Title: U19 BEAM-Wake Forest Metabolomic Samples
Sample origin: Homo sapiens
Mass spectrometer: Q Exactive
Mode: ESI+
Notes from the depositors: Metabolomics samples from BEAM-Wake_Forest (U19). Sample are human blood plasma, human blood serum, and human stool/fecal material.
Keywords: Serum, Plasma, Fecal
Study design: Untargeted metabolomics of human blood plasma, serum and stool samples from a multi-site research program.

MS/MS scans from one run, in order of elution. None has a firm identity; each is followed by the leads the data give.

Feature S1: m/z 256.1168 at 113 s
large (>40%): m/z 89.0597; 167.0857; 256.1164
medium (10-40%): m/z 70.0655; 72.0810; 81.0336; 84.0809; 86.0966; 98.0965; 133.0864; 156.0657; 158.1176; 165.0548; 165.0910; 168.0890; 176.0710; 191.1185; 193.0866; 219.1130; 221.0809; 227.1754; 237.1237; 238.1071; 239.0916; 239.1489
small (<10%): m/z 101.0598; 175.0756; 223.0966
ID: Precursor loses NH3 to 239.0916, H2O to 238.1071, H2O + NH3 to 221.0809, C3H9NO2 to 165.0548. Fragments with one fitting formula: 158.1176 C8H16NO2+, 156.0657 C7H10NO3+, 133.0864 C6H13O3+, 101.0598 C5H9O2+, 98.0965 C6H12N+, 89.0597 C4H9O2+, 86.0966 C5H12N+, 84.0809 C5H10N+, 81.0336 C5H5O+, 72.0810 C4H10N+, 70.0655 C4H8N+.

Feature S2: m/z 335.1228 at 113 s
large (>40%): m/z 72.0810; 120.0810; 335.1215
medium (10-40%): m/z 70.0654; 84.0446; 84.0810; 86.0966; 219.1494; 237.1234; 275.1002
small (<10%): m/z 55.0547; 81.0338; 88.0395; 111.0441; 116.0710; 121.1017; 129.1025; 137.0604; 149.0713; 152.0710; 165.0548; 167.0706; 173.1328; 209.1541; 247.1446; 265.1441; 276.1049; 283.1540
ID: Fragments with one fitting formula: 167.0706 C9H11O3+, 152.0710 C8H10NO2+, 129.1025 C6H13N2O+, 121.1017 C9H13+, 120.0810 C8H10N+, 116.0710 C5H10NO2+, 111.0441 C6H7O2+, 88.0395 C3H6NO2+, 86.0966 C5H12N+, 84.0810 C5H10N+, 84.0446 C4H6NO+, 81.0338 C5H5O+, 72.0810 C4H10N+, 70.0654 C4H8N+, 55.0547 C4H7+. Ranked ion formulas (unconfirmed): C16H19N2O6+ 0.11.

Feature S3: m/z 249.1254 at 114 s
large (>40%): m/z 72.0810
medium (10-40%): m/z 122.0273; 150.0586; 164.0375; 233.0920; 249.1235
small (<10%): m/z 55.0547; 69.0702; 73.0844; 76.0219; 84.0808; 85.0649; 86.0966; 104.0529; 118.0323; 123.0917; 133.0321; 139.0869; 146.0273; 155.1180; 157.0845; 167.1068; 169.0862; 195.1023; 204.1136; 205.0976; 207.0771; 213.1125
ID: Fragments with one fitting formula: 139.0869 C7H11N2O+, 86.0966 C5H12N+, 72.0810 C4H10N+, 55.0547 C4H7+.

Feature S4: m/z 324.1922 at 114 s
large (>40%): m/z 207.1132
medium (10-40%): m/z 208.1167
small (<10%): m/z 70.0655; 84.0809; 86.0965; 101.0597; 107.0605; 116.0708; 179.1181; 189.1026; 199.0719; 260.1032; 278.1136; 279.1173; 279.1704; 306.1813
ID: Ion formula probably C16H26N3O4+. Confidence 0.79.
Peak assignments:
306.1813: C16H24N3O3+ loss of H2O
279.1704: C15H23N2O3+ loss of CH3NO
207.1132: C11H15N2O2+
189.1026: C11H13N2O+
70.0655: C4H8N+

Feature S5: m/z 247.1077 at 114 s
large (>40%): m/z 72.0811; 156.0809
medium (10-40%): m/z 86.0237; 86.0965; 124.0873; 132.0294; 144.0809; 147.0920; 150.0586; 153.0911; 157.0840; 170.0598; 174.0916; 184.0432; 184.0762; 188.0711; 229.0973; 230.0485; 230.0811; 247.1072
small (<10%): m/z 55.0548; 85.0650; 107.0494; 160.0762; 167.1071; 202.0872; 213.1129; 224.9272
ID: Ion C13H15N2O3+, likely [M+H]+ of C13H14N2O3; structure open. Confidence 0.84.
Ranked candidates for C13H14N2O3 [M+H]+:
O=C(O)C1Cc2c([nH]c3ccccc23)C(CO)N1, p=27%
N-Acetyltryptophan, CC(=O)NC(Cc1c[nH]c2ccccc12)C(=O)O, p=4%
something else, p=69%
Peak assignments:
247.1072: C13H15N2O3+ precursor
230.0811: C13H12NO3+ loss of NH3
229.0973: C13H13N2O2+ loss of H2O
202.0872: C12H12NO2+ loss of CH3NO
188.0711: C11H10NO2+ loss of C2H5NO
184.0762: C12H10NO+ loss of CH5NO2
174.0916: C11H12NO+ loss of C2H3NO2
170.0598: C11H8NO+ loss of C2H7NO2
160.0762: C10H10NO+ loss of C3H5NO2
156.0809: C11H10N+ loss of C2H5NO3
153.0911: C9H13O2+ loss of C4H2N2O
147.0920: C9H11N2+
144.0809: C10H10N+
107.0494: C7H7O+
86.0237: C3H4NO2+
85.0650: C5H9O+
72.0811: C4H10N+
55.0548: C4H7+

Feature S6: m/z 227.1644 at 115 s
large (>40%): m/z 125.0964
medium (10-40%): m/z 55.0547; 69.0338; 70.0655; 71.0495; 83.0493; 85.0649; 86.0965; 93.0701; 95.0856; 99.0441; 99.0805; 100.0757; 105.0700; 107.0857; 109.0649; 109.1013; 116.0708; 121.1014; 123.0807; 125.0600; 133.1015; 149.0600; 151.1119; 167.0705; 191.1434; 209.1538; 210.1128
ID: Precursor loses H2O to 209.1538, 2 H2O to 191.1434. Fragments with one fitting formula: 151.1119 C10H15O+, 125.0964 C8H13O+, 125.0600 C7H9O2+, 123.0807 C8H11O+, 121.1014 C9H13+, 109.1013 C8H13+, 109.0649 C7H9O+, 107.0857 C8H11+, 99.0805 C6H11O+, 99.0441 C5H7O2+, 95.0856 C7H11+, 93.0701 C7H9+, 85.0649 C5H9O+, 83.0493 C5H7O+, 71.0495 C4H7O+, 69.0338 C4H5O+, 55.0547 C4H7+.

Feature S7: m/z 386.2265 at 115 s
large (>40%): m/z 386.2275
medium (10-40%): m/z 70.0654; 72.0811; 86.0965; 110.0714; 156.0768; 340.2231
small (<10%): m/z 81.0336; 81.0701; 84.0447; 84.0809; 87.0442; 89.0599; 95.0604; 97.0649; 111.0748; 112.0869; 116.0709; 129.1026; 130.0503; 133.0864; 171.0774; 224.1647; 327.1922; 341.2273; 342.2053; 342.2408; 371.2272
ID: Fragments with one fitting formula: 156.0768 C6H10N3O2+, 133.0864 C6H13O3+, 130.0503 C5H8NO3+, 129.1026 C6H13N2O+, 116.0709 C5H10NO2+, 112.0869 C5H10N3+, 110.0714 C5H8N3+, 95.0604 C5H7N2+, 89.0599 C4H9O2+, 86.0965 C5H12N+, 84.0809 C5H10N+, 84.0447 C4H6NO+, 81.0701 C6H9+, 81.0336 C5H5O+, 72.0811 C4H10N+, 70.0654 C4H8N+.

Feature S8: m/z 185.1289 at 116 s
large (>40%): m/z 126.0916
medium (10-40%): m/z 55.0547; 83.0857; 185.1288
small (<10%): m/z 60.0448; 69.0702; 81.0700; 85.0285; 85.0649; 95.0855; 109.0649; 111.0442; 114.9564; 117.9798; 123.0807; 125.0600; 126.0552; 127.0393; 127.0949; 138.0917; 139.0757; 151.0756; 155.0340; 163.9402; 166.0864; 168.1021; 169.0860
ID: Ion C9H17N2O2+, likely [M+H]+ of C9H16N2O2; structure open. Confidence 0.74.
Peak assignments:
185.1288: C9H17N2O2+ precursor
168.1021: C9H14NO2+ loss of NH3
126.0916: C7H12NO+ loss of C2H5NO
123.0807: C8H11O+ loss of CH6N2O
109.0649: C7H9O+ loss of C2H8N2O
83.0857: C6H11+
55.0547: C4H7+

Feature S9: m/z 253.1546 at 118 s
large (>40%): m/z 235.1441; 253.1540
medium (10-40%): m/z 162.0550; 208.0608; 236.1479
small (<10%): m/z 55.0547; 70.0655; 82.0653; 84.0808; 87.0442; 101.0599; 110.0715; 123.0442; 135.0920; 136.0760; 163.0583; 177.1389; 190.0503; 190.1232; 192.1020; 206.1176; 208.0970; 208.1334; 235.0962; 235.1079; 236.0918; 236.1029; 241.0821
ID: Precursor loses H2O to 235.1441. Ranked ion formulas (unconfirmed): C13H21N2O3+ 0.88. The first would be C13H20N2O3 as [M+H]+. Under C13H21N2O3+: fragment formulas: 235.1441 C13H19N2O2+, 208.0970 C11H14NO3+, 192.1020 C11H14NO2+, 135.0920 C8H11N2+, 101.0599 C5H9O2+, 87.0442 C4H7O2+, 84.0808 C5H10N+, 82.0653 C5H8N+.

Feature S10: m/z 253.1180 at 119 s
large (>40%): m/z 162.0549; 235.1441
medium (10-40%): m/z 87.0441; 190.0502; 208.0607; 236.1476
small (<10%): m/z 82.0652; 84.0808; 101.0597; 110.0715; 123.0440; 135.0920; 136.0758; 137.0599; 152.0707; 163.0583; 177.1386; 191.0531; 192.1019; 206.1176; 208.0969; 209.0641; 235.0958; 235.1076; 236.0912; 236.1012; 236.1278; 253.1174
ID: Ion formula C12H17N2O4+; adduct and structure open. Confidence 1.00.
Peak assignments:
253.1174: C12H17N2O4+ precursor
236.0912: C12H14NO4+ loss of NH3
208.0969: C11H14NO3+ loss of CH3NO
208.0607: C10H10NO4+ loss of C2H7N
190.0502: C10H8NO3+ loss of C2H9NO
162.0549: C9H8NO2+ loss of C3H9NO2
152.0707: C8H10NO2+
135.0920: C8H11N2+
101.0597: C5H9O2+
87.0441: C4H7O2+

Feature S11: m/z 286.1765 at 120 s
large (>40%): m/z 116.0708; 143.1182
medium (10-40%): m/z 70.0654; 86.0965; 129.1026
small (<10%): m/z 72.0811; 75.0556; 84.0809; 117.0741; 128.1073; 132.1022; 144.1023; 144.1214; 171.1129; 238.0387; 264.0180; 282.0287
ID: [M+H]+ of C13H23N3O4; a weak lead is Gly-Ile-Pro, CCC(C)C(NC(=O)CN)C(=O)N1CCCC1C(=O)O or something close to it. Likely class: Carboxylic acids and derivatives. Confidence 0.50.
Ranked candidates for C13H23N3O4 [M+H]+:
Gly-Ile-Pro, CCC(C)C(NC(=O)CN)C(=O)N1CCCC1C(=O)O, p=50%
Gly-Leu-Pro, CC(C)CC(NC(=O)CN)C(=O)N1CCCC1C(=O)O, p=7%
something else, p=43%
Peak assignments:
171.1129: C8H15N2O2+
143.1182: C7H15N2O+
129.1026: C6H13N2O+
128.1073: C7H14NO+
116.0708: C5H10NO2+
86.0965: C5H12N+
75.0556: C2H7N2O+
72.0811: C4H10N+
70.0654: C4H8N+

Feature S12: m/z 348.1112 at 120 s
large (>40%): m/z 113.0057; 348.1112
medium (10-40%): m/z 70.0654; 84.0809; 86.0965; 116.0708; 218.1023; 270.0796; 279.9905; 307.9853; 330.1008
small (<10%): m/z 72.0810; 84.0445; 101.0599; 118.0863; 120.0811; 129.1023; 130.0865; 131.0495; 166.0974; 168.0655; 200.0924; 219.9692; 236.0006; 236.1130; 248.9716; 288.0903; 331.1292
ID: Precursor loses H2O to 330.1008, C2H4O2 to 288.0903. Ranked ion formulas (unconfirmed): C14H22NO7S+ 0.89. The first would be C14H21NO7S as [M+H]+. Under C14H22NO7S+: fragment formulas: 330.1008 C14H20NO6S+, 288.0903 C12H18NO5S+, 270.0796 C12H16NO4S+, 236.1130 C9H18NO6+, 218.1023 C9H16NO5+, 200.0924 C9H14NO4+, 168.0655 C8H10NO3+, 131.0495 C9H7O+, 130.0865 C6H12NO2+, 120.0811 C8H10N+, 118.0863 C5H12NO2+, 116.0708 C5H10NO2+, 113.0057 C5H5OS+, 101.0599 C5H9O2+, 86.0965 C5H12N+, 84.0809 C5H10N+, 84.0445 C4H6NO+, 72.0810 C4H10N+, 70.0654 C4H8N+.

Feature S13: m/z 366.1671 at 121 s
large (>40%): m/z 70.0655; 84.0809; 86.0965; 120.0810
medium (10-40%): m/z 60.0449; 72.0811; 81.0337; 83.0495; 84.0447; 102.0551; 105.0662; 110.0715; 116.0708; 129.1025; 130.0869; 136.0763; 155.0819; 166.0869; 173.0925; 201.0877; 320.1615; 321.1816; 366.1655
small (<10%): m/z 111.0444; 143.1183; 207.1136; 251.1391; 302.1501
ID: Ion C17H24N3O6+, likely [M+H]+ of C17H23N3O6; structure open. Confidence 0.90.
Ranked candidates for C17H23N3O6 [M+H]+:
Ala-Phe-Glu, CC(N)C(=O)NC(Cc1ccccc1)C(=O)NC(CCC(=O)O)C(=O)O, p=8%
Ala-Glu-Phe, CC(N)C(=O)NC(CCC(=O)O)C(=O)NC(Cc1ccccc1)C(=O)O, p=6%
something else, p=86%
Peak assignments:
366.1655: C17H24N3O6+ precursor
320.1615: C16H22N3O4+ loss of CH2O2
302.1501: C16H20N3O3+ loss of CH2O2 + H2O
251.1391: C13H19N2O3+
207.1136: C11H15N2O2+
201.0877: C8H13N2O4+
173.0925: C7H13N2O3+
166.0869: C9H12NO2+
155.0819: C7H11N2O2+
143.1183: C7H15N2O+
136.0763: C8H10NO+
130.0869: C6H12NO2+
129.1025: C6H13N2O+
120.0810: C8H10N+
116.0708: C5H10NO2+
111.0444: C6H7O2+
110.0715: C5H8N3+
105.0662: C3H9N2O2+
102.0551: C4H8NO2+
86.0965: C5H12N+
84.0809: C5H10N+
84.0447: C4H6NO+
83.0495: C5H7O+
81.0337: C5H5O+
72.0811: C4H10N+
70.0655: C4H8N+
60.0449: C2H6NO+

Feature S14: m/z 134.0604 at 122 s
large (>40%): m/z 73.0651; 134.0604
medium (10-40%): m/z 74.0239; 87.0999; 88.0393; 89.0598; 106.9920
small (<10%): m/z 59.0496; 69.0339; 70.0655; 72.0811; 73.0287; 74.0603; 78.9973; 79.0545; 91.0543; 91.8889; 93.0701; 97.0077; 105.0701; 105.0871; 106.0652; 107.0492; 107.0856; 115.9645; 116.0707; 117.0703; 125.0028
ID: Ion formula C8H8NO+; adduct and structure open. A better scan would help confirm this. Some main peaks are unassigned, so the spectrum may be mixed.

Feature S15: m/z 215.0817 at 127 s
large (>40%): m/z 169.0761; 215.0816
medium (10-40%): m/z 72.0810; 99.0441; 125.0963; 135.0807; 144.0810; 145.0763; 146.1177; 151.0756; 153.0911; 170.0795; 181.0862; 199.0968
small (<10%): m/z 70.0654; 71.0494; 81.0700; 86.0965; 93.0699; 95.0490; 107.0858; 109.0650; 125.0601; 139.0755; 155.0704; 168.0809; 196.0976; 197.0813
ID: Ion formula probably C12H11N2O2+.

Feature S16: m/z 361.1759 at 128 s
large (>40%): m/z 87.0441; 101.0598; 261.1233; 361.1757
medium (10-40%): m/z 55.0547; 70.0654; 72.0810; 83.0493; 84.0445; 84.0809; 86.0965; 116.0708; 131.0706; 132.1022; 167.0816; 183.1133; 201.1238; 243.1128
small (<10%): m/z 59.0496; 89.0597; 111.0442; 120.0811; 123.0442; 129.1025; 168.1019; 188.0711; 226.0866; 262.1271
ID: Ranked ion formulas (unconfirmed): C19H25N2O5+ 0.77. The first would be C19H24N2O5 as [M+H]+. Under C19H25N2O5+: main product ions: 261.1233 C14H17N2O3+, 243.1128 C14H15N2O2+, 226.0866 C14H12NO2+, 201.1238 C9H17N2O3+, 188.0711 C11H10NO2+, 183.1133 C9H15N2O2+, 168.1019 C9H14NO2+, 167.0816 C8H11N2O2+, 132.1022 C6H14NO2+, 131.0706 C6H11O3+, 129.1025 C6H13N2O+, 123.0442 C7H7O2+, 120.0811 C8H10N+, 116.0708 C5H10NO2+, 111.0442 C6H7O2+, 101.0598 C5H9O2+, 87.0441 C4H7O2+, 86.0965 C5H12N+, 84.0809 C5H10N+, 84.0445 C4H6NO+, 83.0493 C5H7O+, 72.0810 C4H10N+, 70.0654 C4H8N+, 59.0496 C3H7O+, 55.0547 C4H7+.

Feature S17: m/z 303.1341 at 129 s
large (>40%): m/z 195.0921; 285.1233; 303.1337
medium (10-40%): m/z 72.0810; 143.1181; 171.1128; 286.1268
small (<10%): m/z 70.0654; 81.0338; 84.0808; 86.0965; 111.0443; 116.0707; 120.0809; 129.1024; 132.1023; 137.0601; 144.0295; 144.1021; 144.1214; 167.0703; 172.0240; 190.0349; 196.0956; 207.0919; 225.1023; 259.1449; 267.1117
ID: Tentatively Aspergillspin B, OCC(O)C(O)CC(O)c1nccc2c1[nH]c1ccccc12 (C16H18N2O4, [M+H]+). Confidence 0.52.
Ranked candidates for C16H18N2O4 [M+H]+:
Aspergillspin B, OCC(O)C(O)CC(O)c1nccc2c1[nH]c1ccccc12, p=52%
something else, p=48%
Peak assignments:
303.1337: C16H19N2O4+ precursor
285.1233: C16H17N2O3+ loss of H2O
207.0919: C14H11N2+ loss of C2H8O4
195.0921: C13H11N2+
171.1128: C8H15N2O2+
137.0601: C8H9O2+
86.0965: C5H12N+
72.0810: C4H10N+
70.0654: C4H8N+

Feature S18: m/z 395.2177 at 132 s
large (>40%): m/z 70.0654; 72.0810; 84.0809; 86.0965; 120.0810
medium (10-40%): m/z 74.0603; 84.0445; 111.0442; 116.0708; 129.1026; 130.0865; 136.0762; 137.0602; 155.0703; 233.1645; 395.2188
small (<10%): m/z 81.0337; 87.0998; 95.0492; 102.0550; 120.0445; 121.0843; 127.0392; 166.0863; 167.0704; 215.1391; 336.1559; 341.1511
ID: Precursor loses C6H10O5 to 233.1645. Ranked ion formulas (unconfirmed): C20H31N2O6+ 0.68. The first would be C20H30N2O6 as [M+H]+. Under C20H31N2O6+: fragment formulas: 233.1645 C14H21N2O+, 215.1391 C10H19N2O3+, 167.0704 C9H11O3+, 166.0863 C9H12NO2+, 155.0703 C8H11O3+, 137.0602 C8H9O2+, 136.0762 C8H10NO+, 130.0865 C6H12NO2+, 129.1026 C6H13N2O+, 127.0392 C6H7O3+, 120.0810 C8H10N+, 120.0445 C7H6NO+, 116.0708 C5H10NO2+, 111.0442 C6H7O2+, 102.0550 C4H8NO2+, 95.0492 C6H7O+, 86.0965 C5H12N+, 84.0809 C5H10N+, 84.0445 C4H6NO+, 81.0337 C5H5O+, 74.0603 C3H8NO+, 72.0810 C4H10N+, 70.0654 C4H8N+.

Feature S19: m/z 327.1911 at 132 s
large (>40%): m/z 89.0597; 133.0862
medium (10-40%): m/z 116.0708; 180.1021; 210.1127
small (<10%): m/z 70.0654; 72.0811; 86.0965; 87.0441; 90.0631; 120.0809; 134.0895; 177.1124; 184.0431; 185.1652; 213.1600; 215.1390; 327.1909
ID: Ion C16H27N2O5+, likely [M+H]+ of C16H26N2O5; structure open. Confidence 0.77.
Peak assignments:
327.1909: C16H27N2O5+ precursor
215.1390: C10H19N2O3+
210.1127: C11H16NO3+
185.1652: C10H21N2O+
180.1021: C10H14NO2+
177.1124: C8H17O4+
133.0862: C6H13O3+
116.0708: C5H10NO2+
89.0597: C4H9O2+
86.0965: C5H12N+
72.0811: C4H10N+
70.0654: C4H8N+
